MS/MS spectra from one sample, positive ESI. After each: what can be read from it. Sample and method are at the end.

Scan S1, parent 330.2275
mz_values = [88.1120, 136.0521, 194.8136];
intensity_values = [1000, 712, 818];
ion = ["C5H14N+", "C8H8O2+•", ""]
Annotation?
Tentative composition C17H32NO5+. A better scan would help confirm this. (p = 0.88) The spectrum may be mixed. Eluted at 16.5 min. Energy setting: 30.
Structure candidates for C17H28O5 [M+NH4]+, most likely first: 0.21 Arteether, CCOC1OC2OC3(C)CCC4C(C)CCC(C1C)C24OO3 | 0.79 not listed

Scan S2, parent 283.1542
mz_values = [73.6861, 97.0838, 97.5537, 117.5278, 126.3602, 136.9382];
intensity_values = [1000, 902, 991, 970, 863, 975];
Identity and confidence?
Tentative composition C15H23O5+. Another ion of the same compound would help confirm this. Some main peaks are unassigned, so the spectrum may be mixed. The spectrum may be mixed. Eluted at 16.5 min. Energy setting: 30.

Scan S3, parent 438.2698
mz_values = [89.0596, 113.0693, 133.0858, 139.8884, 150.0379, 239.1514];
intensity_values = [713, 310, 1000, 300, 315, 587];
ion = ["C4H9O2+", "", "C6H13O3+", "", "", "C13H21NO3+•"]
What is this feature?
Tentative composition C20H40NO9+. This spectrum alone may not be enough to confirm it. (p = 0.78) The spectrum may be mixed. Eluted at 16.5 min. Energy setting: 30.

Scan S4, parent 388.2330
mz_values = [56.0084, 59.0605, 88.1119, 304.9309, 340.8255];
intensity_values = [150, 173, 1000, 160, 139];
ion = ["", "", "C5H14N+", "", ""]
Annotation?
Tentative composition C19H34NO7+. Another ion of the same compound would help confirm this. (p = 0.66) The spectrum may be mixed. Eluted at 16.5 min. Energy setting: 30.

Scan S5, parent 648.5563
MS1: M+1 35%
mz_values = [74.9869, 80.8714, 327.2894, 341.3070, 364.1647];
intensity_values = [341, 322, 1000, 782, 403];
ion = ["", "", "C20H39O3+", "C24H39N+•", ""]
Annotation?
Tentative composition C40H74NO5+. (p = 0.71). Eluted at 16.5 min. Energy setting: 30.

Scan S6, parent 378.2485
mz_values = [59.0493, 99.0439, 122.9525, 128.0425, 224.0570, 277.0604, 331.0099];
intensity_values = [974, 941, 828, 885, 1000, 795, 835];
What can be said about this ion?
Tentative composition C18H36NO7+. A better scan would help confirm this. Some main peaks are unassigned, so the spectrum may be mixed. The spectrum may be mixed. Eluted at 16.5 min. Energy setting: 30.

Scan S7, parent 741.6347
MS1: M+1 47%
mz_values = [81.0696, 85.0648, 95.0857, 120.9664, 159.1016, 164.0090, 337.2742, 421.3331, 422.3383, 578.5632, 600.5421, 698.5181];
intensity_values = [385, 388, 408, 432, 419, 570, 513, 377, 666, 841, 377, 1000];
ion = ["C6H9+", "C5H9O+", "C7H11+", "", "C8H15O3+", "", "", "", "C26H46O4+•", "C41H72N+", "", ""]
What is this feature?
Ion formula C43H85N2O7+; adduct and structure open. Another ion of the same compound would help confirm this. (p = 0.93). Eluted at 16.5 min. Energy setting: 30.

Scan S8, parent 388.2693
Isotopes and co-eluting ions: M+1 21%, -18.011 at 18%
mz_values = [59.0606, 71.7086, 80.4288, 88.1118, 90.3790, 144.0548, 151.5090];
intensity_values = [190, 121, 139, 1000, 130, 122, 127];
ion = ["", "", "", "C5H14N+", "", "", ""]
What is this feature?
Tentative composition C20H38NO6+. Another ion of the same compound would help confirm this. (p = 0.68). Eluted at 16.5 min. Energy setting: 30.

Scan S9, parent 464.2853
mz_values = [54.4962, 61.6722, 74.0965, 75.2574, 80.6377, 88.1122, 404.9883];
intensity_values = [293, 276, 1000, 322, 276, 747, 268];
ion = ["", "", "C4H12N+", "", "", "C5H14N+", ""]
Annotation?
Tentative composition C22H42NO9+. Another ion of the same compound would help confirm this. (p = 0.56) The spectrum may be mixed. Eluted at 16.5 min. Energy setting: 30.

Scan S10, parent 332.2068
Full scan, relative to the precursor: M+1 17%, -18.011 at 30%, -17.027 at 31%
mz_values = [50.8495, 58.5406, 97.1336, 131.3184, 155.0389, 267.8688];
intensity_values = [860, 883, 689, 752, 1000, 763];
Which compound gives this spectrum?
Tentative composition C16H30NO6+. A better scan would help confirm this. Some main peaks are unassigned, so the spectrum may be mixed. Eluted at 16.5 min. Energy setting: 30.

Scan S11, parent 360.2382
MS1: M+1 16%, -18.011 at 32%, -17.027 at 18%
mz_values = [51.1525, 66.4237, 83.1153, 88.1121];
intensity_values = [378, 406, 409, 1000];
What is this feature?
Tentative composition C18H34NO6+. A better scan would help confirm this. Some main peaks are unassigned, so the spectrum may be mixed. Eluted at 16.5 min. Energy setting: 30.

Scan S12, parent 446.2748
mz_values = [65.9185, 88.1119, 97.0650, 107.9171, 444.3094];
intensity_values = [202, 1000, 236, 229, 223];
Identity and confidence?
Tentative formulas, best first: C22H40NO8+ (51% of fragment height). Low-mass fragments fit 97.0650 C6H9O+, 88.1119 C5H14N+. The spectrum may be mixed. Eluted at 16.5 min. Energy setting: 30.

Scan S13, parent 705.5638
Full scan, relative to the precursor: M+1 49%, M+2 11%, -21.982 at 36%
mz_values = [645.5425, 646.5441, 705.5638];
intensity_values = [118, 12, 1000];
ion = ["C39H74NaO5+ loss of C2H4O2", "", "C41H78NaO7+ precursor"]
Which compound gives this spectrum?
Likely formula C41H78O7 ([M+Na]+, ion C41H78NaO7+). Another ion of the same compound would help confirm this. (p = 0.86). Eluted at 16.5 min. Energy setting: 30.

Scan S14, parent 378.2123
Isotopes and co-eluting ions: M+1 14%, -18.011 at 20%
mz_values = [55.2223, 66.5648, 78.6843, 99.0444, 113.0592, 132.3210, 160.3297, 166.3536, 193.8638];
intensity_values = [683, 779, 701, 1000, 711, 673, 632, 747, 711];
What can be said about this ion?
Tentative composition C17H32NO8+. Some main peaks are unassigned, so the spectrum may be mixed. Eluted at 16.5 min. Energy setting: 30.

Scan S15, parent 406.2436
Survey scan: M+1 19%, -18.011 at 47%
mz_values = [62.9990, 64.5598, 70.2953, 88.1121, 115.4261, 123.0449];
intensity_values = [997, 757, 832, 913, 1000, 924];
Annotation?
Tentative composition C19H36NO8+. A better scan would help confirm this. Some main peaks are unassigned, so the spectrum may be mixed. Eluted at 16.5 min. Energy setting: 30.

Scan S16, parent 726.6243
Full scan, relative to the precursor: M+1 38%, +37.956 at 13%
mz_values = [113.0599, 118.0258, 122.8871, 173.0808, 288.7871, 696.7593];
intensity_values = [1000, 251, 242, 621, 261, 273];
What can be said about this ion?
Tentative formulas, best first: C43H84NO7+ (60% of fragment height). Top candidate: [M+H]+ of C43H83NO7. If C43H84NO7+: main product ions: 173.0808 C8H13O4+, 113.0599 C6H9O2+. Eluted at 16.5 min. Energy setting: 30.

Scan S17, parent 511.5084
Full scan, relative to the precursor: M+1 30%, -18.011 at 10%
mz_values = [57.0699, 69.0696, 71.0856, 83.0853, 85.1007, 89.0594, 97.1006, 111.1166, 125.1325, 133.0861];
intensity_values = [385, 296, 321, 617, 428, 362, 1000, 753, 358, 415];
ion = ["C4H9+", "C5H9+", "C5H11+", "C6H11+", "C6H13+", "", "C7H13+", "C8H15+", "C9H17+", ""]
What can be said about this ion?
Tentative composition C33H67O3+. (p = 0.78). Eluted at 16.5 min. Energy setting: 30.

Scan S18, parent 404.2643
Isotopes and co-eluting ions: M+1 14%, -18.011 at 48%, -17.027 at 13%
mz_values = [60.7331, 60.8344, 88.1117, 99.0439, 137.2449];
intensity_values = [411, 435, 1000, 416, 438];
ion = ["", "", "C5H14N+", "C5H7O2+", ""]
Which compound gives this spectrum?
Tentative composition C20H38NO7+. A better scan would help confirm this. (p = 0.86). Eluted at 16.5 min. Energy setting: 30.

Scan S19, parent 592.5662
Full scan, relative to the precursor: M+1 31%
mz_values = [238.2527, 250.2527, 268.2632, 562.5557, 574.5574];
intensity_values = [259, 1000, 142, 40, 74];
ion = ["C16H32N+", "C17H32N+", "C17H34NO+", "", ""]
Best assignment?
Tentatively the lipid Cer 38:2;O2 (C38H73NO3, [M+H]+). (p = 0.57). Eluted at 16.5 min. Energy setting: 30.

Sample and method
Mass spectrometer: Thermo Orbitrap ID-X Tribrid
Run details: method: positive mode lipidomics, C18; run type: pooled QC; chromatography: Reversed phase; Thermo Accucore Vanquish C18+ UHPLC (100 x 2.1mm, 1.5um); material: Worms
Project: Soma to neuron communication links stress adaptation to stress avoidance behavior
